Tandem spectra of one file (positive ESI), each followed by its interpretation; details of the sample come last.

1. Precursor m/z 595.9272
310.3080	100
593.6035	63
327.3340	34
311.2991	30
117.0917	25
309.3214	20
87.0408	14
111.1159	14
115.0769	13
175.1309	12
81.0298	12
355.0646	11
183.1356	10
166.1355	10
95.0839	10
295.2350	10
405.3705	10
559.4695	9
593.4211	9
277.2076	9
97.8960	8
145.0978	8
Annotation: By mass alone: 117.0917 C6H13O2+, 111.1159 C8H15+. Eluted at 8.6 min.

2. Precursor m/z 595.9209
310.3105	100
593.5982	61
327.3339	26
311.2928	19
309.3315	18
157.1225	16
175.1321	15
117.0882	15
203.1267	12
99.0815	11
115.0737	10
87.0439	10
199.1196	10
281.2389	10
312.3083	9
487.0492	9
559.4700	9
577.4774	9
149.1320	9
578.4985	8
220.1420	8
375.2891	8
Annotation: By mass alone: 157.1225 C9H17O2+, 149.1320 C11H17+, 87.0439 C4H7O2+. Eluted at 8.6 min.

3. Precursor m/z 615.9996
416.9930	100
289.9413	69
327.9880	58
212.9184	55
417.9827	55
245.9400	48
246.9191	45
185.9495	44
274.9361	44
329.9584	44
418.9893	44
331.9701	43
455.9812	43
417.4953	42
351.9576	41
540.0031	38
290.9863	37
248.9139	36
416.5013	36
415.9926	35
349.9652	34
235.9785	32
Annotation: Likely inorganic or metal-containing ion. Eluted at 2.6 min.

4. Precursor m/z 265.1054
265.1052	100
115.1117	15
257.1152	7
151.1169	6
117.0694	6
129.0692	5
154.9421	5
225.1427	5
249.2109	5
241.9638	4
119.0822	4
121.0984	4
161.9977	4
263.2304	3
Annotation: By mass alone: 129.0692 C10H9+, 117.0694 C9H9+. Eluted at 4.5 min.

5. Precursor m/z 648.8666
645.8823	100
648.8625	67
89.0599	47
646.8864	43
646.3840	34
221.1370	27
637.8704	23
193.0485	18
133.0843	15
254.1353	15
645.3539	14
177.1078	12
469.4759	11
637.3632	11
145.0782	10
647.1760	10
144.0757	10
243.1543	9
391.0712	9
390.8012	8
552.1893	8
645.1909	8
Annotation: By mass alone: 144.0757 C5H10N3O2+, 89.0599 C4H9O2+. Often a marker: 89.0599 (polyethylene glycol unit); isomers are possible. Eluted at 3.8 min.

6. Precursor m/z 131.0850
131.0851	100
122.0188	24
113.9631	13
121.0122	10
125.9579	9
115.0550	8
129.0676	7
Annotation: Best ion formula, uncertain: C10H11+. May be an in-source fragment. Eluted at 3.3 min.

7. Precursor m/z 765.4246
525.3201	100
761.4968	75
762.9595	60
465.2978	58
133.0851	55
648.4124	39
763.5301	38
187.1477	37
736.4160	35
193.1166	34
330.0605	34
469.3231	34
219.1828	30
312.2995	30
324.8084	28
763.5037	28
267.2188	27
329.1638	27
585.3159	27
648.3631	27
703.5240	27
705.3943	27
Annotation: Unknown. Eluted at 6.8 min.

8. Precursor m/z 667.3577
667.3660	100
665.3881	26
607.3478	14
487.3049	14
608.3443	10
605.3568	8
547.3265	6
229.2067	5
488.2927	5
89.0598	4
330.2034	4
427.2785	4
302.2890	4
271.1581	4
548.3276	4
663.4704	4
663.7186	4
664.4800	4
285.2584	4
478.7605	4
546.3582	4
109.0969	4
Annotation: By mass alone: 89.0598 C4H9O2+. Often a marker: 89.0598 (polyethylene glycol unit); isomers are possible. Eluted at 6.8 min.

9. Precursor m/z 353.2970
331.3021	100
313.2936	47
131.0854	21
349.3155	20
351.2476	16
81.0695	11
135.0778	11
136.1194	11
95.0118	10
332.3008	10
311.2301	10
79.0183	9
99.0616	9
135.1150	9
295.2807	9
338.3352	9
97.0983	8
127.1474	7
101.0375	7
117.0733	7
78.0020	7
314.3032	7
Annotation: By mass alone: 131.0854 C10H11+, 127.1474 C9H19+, 101.0375 C8H5+, 95.0118 C5H3O2+, 81.0695 C6H9+, 79.0183 C5H3O+. Eluted at 7.2 min.

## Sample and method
Species: Homo sapiens
Instrument: maXis impact HD
Material: stool (fecal swab)
Extract: 90% ethanol-water
Method: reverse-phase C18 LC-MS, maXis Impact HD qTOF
Title: American Gut Phase 1 - Metabolomics
Tags: human, stool, fecal, metabolome
Repository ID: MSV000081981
